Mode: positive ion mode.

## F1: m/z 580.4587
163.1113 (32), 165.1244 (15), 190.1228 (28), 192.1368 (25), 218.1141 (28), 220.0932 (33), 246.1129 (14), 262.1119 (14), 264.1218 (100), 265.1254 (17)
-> Ion formula probably C34H62NO6+. This ion alone may not settle the call. Confidence 0.69. Retention 8.9 min.
Peak assignments: 163.1113 = C11H15O+; 190.1228 = C12H16NO+; 192.1368 = C12H18NO+; 246.1129 = C14H16NO3+; 264.1218 = C14H18NO4+

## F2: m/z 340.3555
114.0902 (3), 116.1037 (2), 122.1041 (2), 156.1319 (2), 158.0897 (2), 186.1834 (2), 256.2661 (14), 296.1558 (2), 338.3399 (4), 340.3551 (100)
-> Ion C22H46NO+, likely [M+H]+ of C22H45NO; structure open. Retention 8.9 min.

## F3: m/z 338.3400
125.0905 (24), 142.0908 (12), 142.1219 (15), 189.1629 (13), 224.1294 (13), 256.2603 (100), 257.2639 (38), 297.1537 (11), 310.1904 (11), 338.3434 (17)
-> Ion formula probably C22H44NO+. Much of the strong signal is not assigned to this ion. Retention 9.0 min.

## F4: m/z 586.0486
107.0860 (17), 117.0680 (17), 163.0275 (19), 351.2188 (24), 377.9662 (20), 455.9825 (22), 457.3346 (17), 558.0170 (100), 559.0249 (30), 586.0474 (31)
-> Mass differences fit C2H4 to 558.0170. By mass alone: 107.0860 C8H11+. Retention 9.0 min.

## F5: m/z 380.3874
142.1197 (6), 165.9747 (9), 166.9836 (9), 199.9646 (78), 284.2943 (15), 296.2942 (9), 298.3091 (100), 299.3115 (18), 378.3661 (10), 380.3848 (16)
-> Ion C25H50NO+, likely [M+H]+ of C25H49NO; structure open. Confidence 0.74. Retention 9.0 min.
Peak assignments: 284.2943 = C18H38NO+; 296.2942 = C19H38NO+; 298.3091 = C19H40NO+; 380.3848 = C25H50NO+ precursor
Ranked candidates for C25H49NO [M+H]+: 0.13 CCCCCCCCCCCCCCCCCCC(=O)NC1CCCCC1 (in silico); 0.06 CCCCCCCCCCCCCCCCCC(=O)N(C)C1CCCCC1 (in silico); 0.81 something else

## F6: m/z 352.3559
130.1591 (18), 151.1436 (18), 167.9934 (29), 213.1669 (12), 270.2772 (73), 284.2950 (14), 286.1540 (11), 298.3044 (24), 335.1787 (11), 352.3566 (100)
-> Mass differences fit C5H8 to 284.2950. By mass alone: 130.1591 C8H20N+. Retention 9.0 min.

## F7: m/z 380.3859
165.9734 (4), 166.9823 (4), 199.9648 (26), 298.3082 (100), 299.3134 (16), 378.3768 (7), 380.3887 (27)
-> Ion C25H50NO+, likely [M+H]+ of C25H49NO; structure open. Confidence 0.75. Retention 9.0 min.
Peak assignments: 298.3082 = C19H40NO+; 380.3887 = C25H50NO+ precursor
Ranked candidates for C25H49NO [M+H]+: 0.13 CCCCCCCCCCCCCCCCCCC(=O)NC1CCCCC1 (in silico); 0.06 CCCCCCCCCCCCCCCCCC(=O)N(C)C1CCCCC1 (in silico); 0.81 something else

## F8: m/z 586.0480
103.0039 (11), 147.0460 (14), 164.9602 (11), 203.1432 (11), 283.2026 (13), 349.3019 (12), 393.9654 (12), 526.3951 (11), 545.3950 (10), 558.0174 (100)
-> Mass differences fit C2H4 to 558.0174. Retention 9.1 min.

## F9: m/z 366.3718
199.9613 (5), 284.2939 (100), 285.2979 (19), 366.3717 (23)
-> [M+H]+ of C24H47NO; a weak lead is N-cyclohexyloctadecanamide, CCCCCCCCCCCCCCCCCC(=O)NC1CCCCC1 or something close to it. Confidence 0.64. Retention 9.1 min.
Peak assignments: 284.2939 = C18H38NO+; 366.3717 = C24H48NO+ precursor
Ranked candidates for C24H47NO [M+H]+: 0.64 N-cyclohexyloctadecanamide, CCCCCCCCCCCCCCCCCC(=O)NC1CCCCC1; 0.36 something else

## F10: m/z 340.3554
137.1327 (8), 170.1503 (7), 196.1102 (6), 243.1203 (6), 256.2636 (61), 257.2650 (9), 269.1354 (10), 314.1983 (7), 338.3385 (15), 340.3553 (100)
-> [M+H]+ of C22H45NO; a weak lead is N-hexylhexadecanamide, CCCCCCCCCCCCCCCC(=O)NCCCCCC or something close to it. Confidence 0.50. Retention 9.1 min.
Peak assignments: 137.1327 = C10H17+; 256.2636 = C16H34NO+; 340.3553 = C22H46NO+ precursor
Ranked candidates for C22H45NO [M+H]+: 0.35 N-hexylhexadecanamide, CCCCCCCCCCCCCCCC(=O)NCCCCCC; 0.65 something else

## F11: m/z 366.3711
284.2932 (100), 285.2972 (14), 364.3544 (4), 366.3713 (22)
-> Ion formula probably C24H48NO+. This scan alone may not settle the call. Confidence 0.81. Retention 9.1 min.
Peak assignments: 284.2932 = C18H38NO+; 366.3713 = C24H48NO+ precursor
Ranked candidates for C24H47NO [M+H]+: 0.14 N-cyclohexyloctadecanamide, CCCCCCCCCCCCCCCCCC(=O)NC1CCCCC1; 0.03 N-(3-ethylcyclobutyl)octadecanamide, CCCCCCCCCCCCCCCCCC(=O)NC1CC(CC)C1; 0.83 something else

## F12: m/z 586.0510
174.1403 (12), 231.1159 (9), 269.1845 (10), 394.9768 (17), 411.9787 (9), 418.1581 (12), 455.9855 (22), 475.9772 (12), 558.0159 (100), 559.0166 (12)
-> Mass differences fit C2H4 to 558.0159. Retention 9.2 min.

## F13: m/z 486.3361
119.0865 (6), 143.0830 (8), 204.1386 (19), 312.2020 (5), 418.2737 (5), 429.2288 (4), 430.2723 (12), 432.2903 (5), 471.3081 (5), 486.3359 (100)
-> Mass differences fit C4H8 to 430.2723, C5H8 to 418.2737. By mass alone: 119.0865 C9H11+. Retention 9.2 min.

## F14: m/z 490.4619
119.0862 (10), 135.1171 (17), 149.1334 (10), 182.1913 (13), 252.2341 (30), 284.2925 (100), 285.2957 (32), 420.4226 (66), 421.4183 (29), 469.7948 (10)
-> By mass alone: 149.1334 C11H17+, 135.1171 C10H15+, 119.0862 C9H11+. Retention 9.3 min.

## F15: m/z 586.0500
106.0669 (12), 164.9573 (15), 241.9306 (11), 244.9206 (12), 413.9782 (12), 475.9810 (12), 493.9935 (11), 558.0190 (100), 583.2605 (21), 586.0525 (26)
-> Mass differences fit C2H4 to 558.0190. Retention 9.3 min.

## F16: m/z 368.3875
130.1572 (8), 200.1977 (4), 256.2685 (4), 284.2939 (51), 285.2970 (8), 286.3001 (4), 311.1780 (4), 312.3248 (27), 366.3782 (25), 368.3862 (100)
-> [M+H]+ of C24H49NO; a weak lead is N-hexyloctadecanamide, CCCCCCCCCCCCCCCCCC(=O)NCCCCCC or something close to it. This scan alone may not settle the call. Confidence 0.56. Retention 9.3 min.
Peak assignments: 284.2939 = C18H38NO+; 312.3248 = C20H42NO+; 368.3862 = C24H50NO+ precursor
Ranked candidates for C24H49NO [M+H]+: 0.56 N-hexyloctadecanamide, CCCCCCCCCCCCCCCCCC(=O)NCCCCCC; 0.04 N-octadecylhexanamide, CCCCCCCCCCCCCCCCCCNC(=O)CCCCC; 0.04 N-(3,3-dimethylbutyl)octadecanamide, CCCCCCCCCCCCCCCCCC(=O)NCCC(C)(C)C; 0.36 something else

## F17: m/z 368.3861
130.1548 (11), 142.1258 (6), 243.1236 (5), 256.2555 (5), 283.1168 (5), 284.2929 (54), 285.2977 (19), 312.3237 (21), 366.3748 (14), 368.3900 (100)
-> Ion C24H50NO+, likely [M+H]+ of C24H49NO; structure open. This scan alone may not settle the call. Confidence 0.75. Retention 9.3 min.
Peak assignments: 284.2929 = C18H38NO+; 312.3237 = C20H42NO+; 368.3900 = C24H50NO+ precursor
Ranked candidates for C24H49NO [M+H]+: 0.30 N-hexyloctadecanamide, CCCCCCCCCCCCCCCCCC(=O)NCCCCCC; 0.04 N-butylicosanamide, CCCCCCCCCCCCCCCCCCCC(=O)NCCCC; 0.03 N-(3,3-dimethylbutyl)octadecanamide, CCCCCCCCCCCCCCCCCC(=O)NCCC(C)(C)C; 0.63 something else

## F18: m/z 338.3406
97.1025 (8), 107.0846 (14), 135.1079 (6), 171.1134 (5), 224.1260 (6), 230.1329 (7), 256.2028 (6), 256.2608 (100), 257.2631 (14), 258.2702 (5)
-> [M+H]+ of C22H43NO; a weak lead is N-cyclohexylhexadecanamide, CCCCCCCCCCCCCCCC(=O)NC1CCCCC1 or something close to it. This scan alone may not settle the call. Confidence 0.67. Retention 9.4 min.
Peak assignments: 107.0846 = C8H11+; 256.2608 = C16H34NO+
Ranked candidates for C22H43NO [M+H]+: 0.67 N-cyclohexylhexadecanamide, CCCCCCCCCCCCCCCC(=O)NC1CCCCC1; 0.33 something else

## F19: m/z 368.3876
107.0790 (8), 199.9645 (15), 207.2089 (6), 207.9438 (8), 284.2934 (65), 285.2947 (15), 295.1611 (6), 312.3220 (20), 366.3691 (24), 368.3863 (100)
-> Ion formula C24H50NO+; adduct and structure open. This scan alone may not settle the call. Retention 9.4 min.

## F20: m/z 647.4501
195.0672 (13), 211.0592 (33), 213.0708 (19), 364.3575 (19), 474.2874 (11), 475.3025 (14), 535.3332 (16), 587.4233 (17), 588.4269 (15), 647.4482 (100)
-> Ion formula probably C36H64NaO8+. This scan alone may not settle the call. Retention 9.4 min.

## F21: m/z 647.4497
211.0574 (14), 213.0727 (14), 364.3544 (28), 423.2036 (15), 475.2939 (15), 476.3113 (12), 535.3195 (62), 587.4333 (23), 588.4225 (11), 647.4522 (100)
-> Ion formula probably C36H64NaO8+. This scan alone may not settle the call. Retention 9.5 min.

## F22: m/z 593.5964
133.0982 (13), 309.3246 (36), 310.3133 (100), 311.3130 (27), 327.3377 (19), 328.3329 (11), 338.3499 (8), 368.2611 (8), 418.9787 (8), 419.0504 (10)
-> Ion C38H77N2O2+, likely [M+H]+ of C38H76N2O2; structure open. Retention 9.5 min.

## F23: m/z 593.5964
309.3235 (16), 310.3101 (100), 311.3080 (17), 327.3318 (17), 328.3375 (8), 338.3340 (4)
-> Ion formula probably C38H77N2O2+. This scan alone may not settle the call. Confidence 0.82. Retention 9.5 min.
Peak assignments: 309.3235 = C20H41N2+; 310.3101 = C20H40NO+
Ranked candidates for C38H76N2O2 [M+H]+: 0.31 CCCCCCCCCCCCCCCCCC(=O)NCCNC(=O)CCCCCCCCCCCCCCCCC; 0.05 CC(C)CCCCCCCCCCCCCCC(=O)NCCNC(=O)CCCCCCCCCCCCCCC(C)C; 0.64 something else

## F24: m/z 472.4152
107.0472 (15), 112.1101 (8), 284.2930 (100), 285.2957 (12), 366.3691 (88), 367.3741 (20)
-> Ranked ion formulas (unconfirmed): C31H54NO2+, score 0.71. Top candidate: [M+H]+ of C31H53NO2. Under C31H54NO2+: main product ions: 366.3691 C24H48NO+, 284.2930 C18H38NO+. Retention 9.5 min.

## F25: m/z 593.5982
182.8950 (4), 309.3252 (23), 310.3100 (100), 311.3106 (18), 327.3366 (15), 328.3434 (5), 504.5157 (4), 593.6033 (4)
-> Likely CCCCCCCCCCCCCCCCCC(=O)NCCNC(=O)CCCCCCCCCCCCCCCCC or a close isomer (C38H76N2O2, [M+H]+). Confidence 0.73. Retention 9.5 min.
Peak assignments: 309.3252 = C20H41N2+; 310.3100 = C20H40NO+; 327.3366 = C20H43N2O+; 504.5157 = C34H66NO+; 593.6033 = C38H77N2O2+ precursor
Ranked candidates for C38H76N2O2 [M+H]+: 0.73 CCCCCCCCCCCCCCCCCC(=O)NCCNC(=O)CCCCCCCCCCCCCCCCC; 0.27 something else

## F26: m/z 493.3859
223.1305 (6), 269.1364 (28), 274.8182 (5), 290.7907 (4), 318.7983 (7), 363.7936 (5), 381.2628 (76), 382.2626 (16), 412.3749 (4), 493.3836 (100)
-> Ion C28H54NaO5+, likely [M+Na]+ of C28H54O5; structure open. This scan alone may not settle the call. Confidence 0.78. Retention 9.5 min.
Peak assignments: 381.2628 = C20H38NaO5+; 493.3836 = C28H54NaO5+ precursor
Ranked candidates for C28H54O5 [M+Na]+: 0.17 2-ethylhexyl 6-[6-(2-ethylhexoxy)-6-oxohexoxy]hexanoate, CCCCC(CC)COC(=O)CCCCCOCCCCCC(=O)OCC(CC)CCCC; 0.83 something else

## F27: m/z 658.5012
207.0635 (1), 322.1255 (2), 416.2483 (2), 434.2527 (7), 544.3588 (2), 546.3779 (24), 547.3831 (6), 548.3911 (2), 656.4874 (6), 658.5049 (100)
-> Ranked ion formulas (unconfirmed): C40H68NO6+, score 0.23. Retention 9.5 min.

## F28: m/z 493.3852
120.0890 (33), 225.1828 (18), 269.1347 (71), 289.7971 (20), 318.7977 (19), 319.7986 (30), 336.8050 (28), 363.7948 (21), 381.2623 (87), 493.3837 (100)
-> Ion formula probably C28H54NaO5+. This scan alone may not settle the call. Retention 9.6 min.

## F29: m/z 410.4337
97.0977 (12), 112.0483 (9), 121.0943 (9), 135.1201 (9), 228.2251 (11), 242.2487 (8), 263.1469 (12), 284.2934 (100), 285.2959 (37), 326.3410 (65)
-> [M+H]+ of C27H55NO; a weak lead is N-nonyloctadecanamide, CCCCCCCCCCCCCCCCCC(=O)NCCCCCCCCC or something close to it. Confidence 0.70. Retention 9.6 min.
Peak assignments: 242.2487 = C15H32NO+; 284.2934 = C18H38NO+; 326.3410 = C21H44NO+
Ranked candidates for C27H55NO [M+H]+: 0.70 N-nonyloctadecanamide, CCCCCCCCCCCCCCCCCC(=O)NCCCCCCCCC; 0.11 N-(7-methyloctyl)octadecanamide, CCCCCCCCCCCCCCCCCC(=O)NCCCCCCC(C)C; 0.19 something else

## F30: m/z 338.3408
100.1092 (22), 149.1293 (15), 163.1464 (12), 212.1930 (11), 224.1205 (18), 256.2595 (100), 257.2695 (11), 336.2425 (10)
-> Ion formula C22H44NO+; adduct and structure open. This scan alone may not settle the call. Much of the strong signal is not assigned to this ion. Retention 9.7 min.

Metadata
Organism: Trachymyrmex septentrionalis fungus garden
Mass spectrometer: maXis
Preparation in this study: Fungus garden extracted with DCM:MeOH 2:1; UPLC on Kinetex 1.7 um C18 column (50x2.1 mm) with maXis Q-TOF (Bruker) ESI MS/MS.
This injection: method: C18 UHPLC, maXis Q-TOF ESI; material: fungus garden; extract: DCM:MeOH 2:1
Data set: 20180213 NSF FGA metadata MassIVE
